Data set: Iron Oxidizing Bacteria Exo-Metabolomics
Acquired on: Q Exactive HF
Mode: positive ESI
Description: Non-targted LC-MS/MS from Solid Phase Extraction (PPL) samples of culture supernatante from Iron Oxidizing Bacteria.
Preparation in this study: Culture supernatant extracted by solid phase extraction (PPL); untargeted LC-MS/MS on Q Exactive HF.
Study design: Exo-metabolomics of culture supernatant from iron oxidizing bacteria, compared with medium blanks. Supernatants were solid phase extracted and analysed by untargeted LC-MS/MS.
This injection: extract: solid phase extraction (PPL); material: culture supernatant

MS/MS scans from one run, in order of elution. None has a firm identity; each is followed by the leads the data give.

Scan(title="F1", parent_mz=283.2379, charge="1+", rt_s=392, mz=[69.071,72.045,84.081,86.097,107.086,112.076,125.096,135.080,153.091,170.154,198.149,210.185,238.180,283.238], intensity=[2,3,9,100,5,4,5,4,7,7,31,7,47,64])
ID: Ion C16H31N2O2+, likely [M+H]+ of C16H30N2O2; structure open.
Fragment ions: 283.238 C16H31N2O2+ (precursor) | 238.180 C14H24NO2+ loss of C2H7N | 210.185 C13H24NO+ loss of C3H7NO | 198.149 C11H20NO2+ loss of C5H11N | 170.154 C10H20NO+ loss of C6H11NO | 153.091 C9H13O2+ loss of C7H18N2 | 135.080 C9H11O+ loss of C7H20N2O | 125.096 C8H13O+ loss of C8H18N2O | 112.076 C6H10NO+ loss of C10H21NO | 107.086 C8H11+ loss of C8H20N2O2 | 86.097 C5H12N+ loss of C11H19NO2 | 84.081 C5H10N+ loss of C11H21NO2

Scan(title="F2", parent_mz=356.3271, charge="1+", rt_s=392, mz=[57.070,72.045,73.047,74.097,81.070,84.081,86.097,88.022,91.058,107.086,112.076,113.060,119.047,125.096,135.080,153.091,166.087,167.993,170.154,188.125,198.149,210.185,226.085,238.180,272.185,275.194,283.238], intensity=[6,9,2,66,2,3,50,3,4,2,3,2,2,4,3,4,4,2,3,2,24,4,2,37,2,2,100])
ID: By mass alone: 86.097 C5H12N+, 74.097 C4H12N+, 72.045 C3H6NO+, 57.070 C4H9+. Often a marker: 86.097 (leucine or isoleucine immonium); isomers are possible. No formula scored well. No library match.

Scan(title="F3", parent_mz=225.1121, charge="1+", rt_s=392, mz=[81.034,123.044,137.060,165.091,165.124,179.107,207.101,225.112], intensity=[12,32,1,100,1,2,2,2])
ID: Ion C12H17O4+, likely [M+H]+ of C12H16O4; structure open.
Fragment ions: 225.112 C12H17O4+ (precursor) | 165.091 C10H13O2+ loss of C2H4O2 | 123.044 C7H7O2+ loss of C5H10O2 | 81.034 C5H5O+ loss of C7H12O3

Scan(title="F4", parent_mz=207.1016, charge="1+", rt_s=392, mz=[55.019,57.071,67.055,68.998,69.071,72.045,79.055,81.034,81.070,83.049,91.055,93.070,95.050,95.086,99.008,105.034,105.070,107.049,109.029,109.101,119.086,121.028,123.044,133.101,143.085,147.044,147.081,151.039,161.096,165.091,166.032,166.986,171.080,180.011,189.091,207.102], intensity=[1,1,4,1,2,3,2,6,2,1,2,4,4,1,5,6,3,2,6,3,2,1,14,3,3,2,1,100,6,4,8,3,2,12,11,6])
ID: [M+H]+ of C12H14O3; a weak lead is 4-hydroxy-3-(3-methylbut-2-enyl)benzoic acid, CC(C)=CCc1cc(C(=O)O)ccc1O or something close to it.
Fragment ions: 207.102 C12H15O3+ (precursor) | 189.091 C12H13O2+ loss of H2O | 161.096 C11H13O+ loss of CH2O2 | 151.039 C8H7O3+ loss of C4H8 | 123.044 C7H7O2+ loss of C5H8O | 109.029 C6H5O2+ loss of C6H10O | 105.034 C7H5O+ loss of C5H10O2 | 99.008 C4H3O3+ loss of C8H12 | 93.070 C7H9+ loss of C5H6O3 | 81.034 C5H5O+ loss of C7H10O2
Chance of each structure for C12H14O3 [M+H]+: 4-hydroxy-3-(3-methylbut-2-enyl)benzoic acid, CC(C)=CCc1cc(C(=O)O)ccc1O: 0.36 | CC1(C)CCc2cc(C(=O)O)ccc2O1: 0.03 | not listed: 0.61

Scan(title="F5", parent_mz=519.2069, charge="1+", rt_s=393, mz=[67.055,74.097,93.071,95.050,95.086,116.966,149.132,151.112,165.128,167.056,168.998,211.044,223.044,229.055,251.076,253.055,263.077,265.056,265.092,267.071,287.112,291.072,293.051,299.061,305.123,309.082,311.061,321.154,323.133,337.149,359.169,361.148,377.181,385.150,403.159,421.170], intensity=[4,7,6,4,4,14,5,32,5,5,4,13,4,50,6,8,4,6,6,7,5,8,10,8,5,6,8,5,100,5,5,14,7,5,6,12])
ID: By mass alone: 151.112 C10H15O+, 93.071 C7H9+, 74.097 C4H12N+. No formula scored well. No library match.

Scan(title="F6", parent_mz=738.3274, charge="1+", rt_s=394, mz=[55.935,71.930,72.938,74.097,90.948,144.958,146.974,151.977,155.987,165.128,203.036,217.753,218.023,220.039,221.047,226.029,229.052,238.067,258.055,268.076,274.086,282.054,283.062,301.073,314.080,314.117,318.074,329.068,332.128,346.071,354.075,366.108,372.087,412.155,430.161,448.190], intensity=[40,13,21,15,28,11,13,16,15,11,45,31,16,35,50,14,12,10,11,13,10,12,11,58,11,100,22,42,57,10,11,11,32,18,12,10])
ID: By mass alone: 165.128 C11H17O+, 74.097 C4H12N+. No formula scored well. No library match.

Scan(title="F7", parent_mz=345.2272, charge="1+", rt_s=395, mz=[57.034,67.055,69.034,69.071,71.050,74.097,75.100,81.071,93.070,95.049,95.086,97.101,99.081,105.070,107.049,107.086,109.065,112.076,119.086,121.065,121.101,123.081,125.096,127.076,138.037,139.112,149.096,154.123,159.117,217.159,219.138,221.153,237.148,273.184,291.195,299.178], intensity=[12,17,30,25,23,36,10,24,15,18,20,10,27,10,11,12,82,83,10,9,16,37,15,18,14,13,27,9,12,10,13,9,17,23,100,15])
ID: The ion is C18H33O6+.
Fragment ions: 217.159 C15H21O+ loss of C3H12O5 | 159.117 C12H15+ loss of C6H18O6 | 149.096 C10H13O+ loss of C8H20O5 | 139.112 C9H15O+ | 127.076 C7H11O2+ | 125.096 C8H13O+ | 123.081 C8H11O+ | 121.101 C9H13+ | 121.065 C8H9O+ | 119.086 C9H11+ | 109.065 C7H9O+ | 107.086 C8H11+ | 107.049 C7H7O+ | 105.070 C8H9+ | 99.081 C6H11O+ | 97.101 C7H13+ | 95.086 C7H11+ | 95.049 C6H7O+ | 93.070 C7H9+ | 81.071 C6H9+ | 71.050 C4H7O+ | 69.071 C5H9+ | 69.034 C4H5O+ | 67.055 C5H7+ | 57.034 C3H5O+

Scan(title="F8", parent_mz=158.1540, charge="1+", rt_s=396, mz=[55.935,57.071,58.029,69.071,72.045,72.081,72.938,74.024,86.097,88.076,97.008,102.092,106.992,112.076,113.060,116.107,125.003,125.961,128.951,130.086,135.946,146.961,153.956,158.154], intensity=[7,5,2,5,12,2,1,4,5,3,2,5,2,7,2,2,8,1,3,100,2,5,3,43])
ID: Ion C9H20NO+, likely [M+H]+ of C9H19NO; structure open.

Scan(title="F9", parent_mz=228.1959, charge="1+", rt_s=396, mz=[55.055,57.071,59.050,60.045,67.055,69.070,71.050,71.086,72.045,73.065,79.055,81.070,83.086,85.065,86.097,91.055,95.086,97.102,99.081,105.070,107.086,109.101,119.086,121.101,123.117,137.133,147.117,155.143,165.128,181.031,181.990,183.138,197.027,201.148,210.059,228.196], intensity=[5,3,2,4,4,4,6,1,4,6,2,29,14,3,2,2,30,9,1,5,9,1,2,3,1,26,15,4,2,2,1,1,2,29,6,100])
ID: Ion C13H26NO2+, likely [M+H]+ of C13H25NO2; structure open.
Fragment ions: 228.196 C13H26NO2+ (precursor) | 183.138 C11H19O2+ loss of C2H7N | 165.128 C11H17O+ loss of C2H9NO | 155.143 C10H19O+ loss of C3H7NO | 147.117 C11H15+ loss of C2H11NO2 | 137.133 C10H17+ loss of C3H9NO2 | 123.117 C9H15+ loss of C4H11NO2 | 121.101 C9H13+ loss of C4H13NO2 | 119.086 C9H11+ loss of C4H15NO2 | 109.101 C8H13+ loss of C5H13NO2 | 107.086 C8H11+ loss of C5H15NO2 | 105.070 C8H9+ loss of C5H17NO2 | 99.081 C6H11O+ loss of C7H15NO | 97.102 C7H13+ loss of C6H13NO2 | 95.086 C7H11+ loss of C6H15NO2 | 91.055 C7H7+ loss of C6H19NO2 | 86.097 C5H12N+ loss of C8H14O2 | 85.065 C5H9O+ loss of C8H17NO | 83.086 C6H11+ loss of C7H15NO2 | 81.070 C6H9+ loss of C7H17NO2 | 79.055 C6H7+ loss of C7H19NO2 | 73.065 C4H9O+ loss of C9H17NO | 72.045 C3H6NO+ loss of C10H20O | 71.086 C5H11+ loss of C8H15NO2 | 71.050 C4H7O+ loss of C9H19NO | 69.070 C5H9+ loss of C8H17NO2 | 67.055 C5H7+ loss of C8H19NO2 | 60.045 C2H6NO+ loss of C11H20O | 59.050 C3H7O+ loss of C10H19NO | 57.071 C4H9+ loss of C9H17NO2 | 55.055 C4H7+ loss of C9H19NO2

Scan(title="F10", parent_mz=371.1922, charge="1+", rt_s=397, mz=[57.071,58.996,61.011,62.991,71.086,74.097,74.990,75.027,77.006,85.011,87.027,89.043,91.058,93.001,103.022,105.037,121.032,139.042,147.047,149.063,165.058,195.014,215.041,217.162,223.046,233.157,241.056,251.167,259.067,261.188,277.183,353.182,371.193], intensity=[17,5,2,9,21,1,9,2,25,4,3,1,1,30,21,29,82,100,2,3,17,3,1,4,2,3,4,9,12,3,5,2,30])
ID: Ion formula probably C16H35O5S2+.
Fragment ions: 371.193 C16H35O5S2+ (precursor) | 259.067 C8H19O5S2+ loss of C8H16 | 241.056 C8H17O4S2+ loss of C8H18O | 165.058 C6H13O3S+ | 139.042 C4H11O3S+ | 121.032 C4H9O2S+ | 105.037 C4H9OS+ | 103.022 C4H7OS+ | 93.001 C2H5O2S+ | 77.006 C2H5OS+ | 74.990 C2H3OS+ | 71.086 C5H11+ | 62.991 CH3OS+ | 58.996 C2H3S+ | 57.071 C4H9+

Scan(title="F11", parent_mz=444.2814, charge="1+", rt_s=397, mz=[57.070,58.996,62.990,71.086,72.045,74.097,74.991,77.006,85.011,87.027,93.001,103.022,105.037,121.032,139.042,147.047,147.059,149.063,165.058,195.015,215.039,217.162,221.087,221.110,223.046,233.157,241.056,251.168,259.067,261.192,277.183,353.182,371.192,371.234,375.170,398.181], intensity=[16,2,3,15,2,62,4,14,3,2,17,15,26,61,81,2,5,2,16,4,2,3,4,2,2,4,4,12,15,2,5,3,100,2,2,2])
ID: By mass alone: 74.097 C4H12N+, 71.086 C5H11+, 57.070 C4H9+. No formula scored well. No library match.

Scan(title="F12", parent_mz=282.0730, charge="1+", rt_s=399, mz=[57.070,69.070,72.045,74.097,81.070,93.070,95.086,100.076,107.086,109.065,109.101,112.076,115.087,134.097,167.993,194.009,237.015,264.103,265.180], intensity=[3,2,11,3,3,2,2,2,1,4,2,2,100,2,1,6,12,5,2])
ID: Losses from the precursor: C2H7N to 237.015. Tentative formulas, best first: C12H16N3OS2+ 0.83; C11H12N3O6+ 0.09. If right, neutral C12H15N3OS2, [M+H]+. If C12H16N3OS2+: main product ions: 237.015 C10H9N2OS2+, 194.009 C9H8NS2+, 115.087 C5H11N2O+, 72.045 C3H6NO+. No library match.

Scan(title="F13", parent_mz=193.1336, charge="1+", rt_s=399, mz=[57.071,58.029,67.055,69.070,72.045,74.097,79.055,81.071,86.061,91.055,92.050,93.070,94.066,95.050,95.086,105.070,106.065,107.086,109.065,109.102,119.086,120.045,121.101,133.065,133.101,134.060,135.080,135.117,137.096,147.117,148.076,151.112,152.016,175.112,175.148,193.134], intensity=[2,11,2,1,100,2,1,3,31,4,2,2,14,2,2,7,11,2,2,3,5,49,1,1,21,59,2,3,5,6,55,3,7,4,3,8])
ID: Ion C11H17N2O+, likely [M+H]+ of C11H16N2O; structure open.
Fragment ions: 193.134 C11H17N2O+ (precursor) | 148.076 C9H10NO+ loss of C2H7N | 137.096 C9H13O+ loss of C2H4N2 | 134.060 C8H8NO+ loss of C3H9N | 133.101 C10H13+ loss of CH4N2O | 120.045 C7H6NO+ loss of C4H11N | 119.086 C9H11+ loss of C2H6N2O | 106.065 C7H8N+ loss of C4H9NO | 105.070 C8H9+ loss of C3H8N2O | 94.066 C6H8N+ loss of C5H9NO | 91.055 C7H7+ loss of C4H10N2O | 86.061 C4H8NO+ loss of C7H9N | 72.045 C3H6NO+ loss of C8H11N | 58.029 C2H4NO+ loss of C9H13N

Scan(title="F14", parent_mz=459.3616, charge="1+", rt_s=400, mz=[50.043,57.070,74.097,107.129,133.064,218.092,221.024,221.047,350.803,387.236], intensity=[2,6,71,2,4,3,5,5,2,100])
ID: By mass alone: 74.097 C4H12N+, 57.070 C4H9+. No formula scored well. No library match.

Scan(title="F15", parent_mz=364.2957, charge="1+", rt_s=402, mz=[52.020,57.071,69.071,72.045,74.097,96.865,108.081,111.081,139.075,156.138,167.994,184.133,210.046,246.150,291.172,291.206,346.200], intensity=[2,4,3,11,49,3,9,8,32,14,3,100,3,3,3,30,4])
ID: By mass alone: 111.081 C7H11O+, 108.081 C7H10N+, 74.097 C4H12N+, 72.045 C3H6NO+. No formula scored well. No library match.

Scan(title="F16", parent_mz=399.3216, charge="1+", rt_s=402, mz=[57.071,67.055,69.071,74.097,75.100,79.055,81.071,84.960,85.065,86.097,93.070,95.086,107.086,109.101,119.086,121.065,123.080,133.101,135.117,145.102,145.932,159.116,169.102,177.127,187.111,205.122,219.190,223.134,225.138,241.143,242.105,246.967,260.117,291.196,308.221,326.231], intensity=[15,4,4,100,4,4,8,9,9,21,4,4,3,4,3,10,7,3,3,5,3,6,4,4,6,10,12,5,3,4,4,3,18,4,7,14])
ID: Ion formula probably C22H43N2O4+.
Fragment ions: 205.122 C13H17O2+ loss of C9H26N2O2 | 187.111 C13H15O+ | 177.127 C12H17O+ | 169.102 C13H13+ | 145.102 C11H13+ | 123.080 C8H11O+ | 121.065 C8H9O+ | 86.097 C5H12N+ | 85.065 C5H9O+ | 81.071 C6H9+ | 74.097 C4H12N+ | 67.055 C5H7+ | 57.071 C4H9+
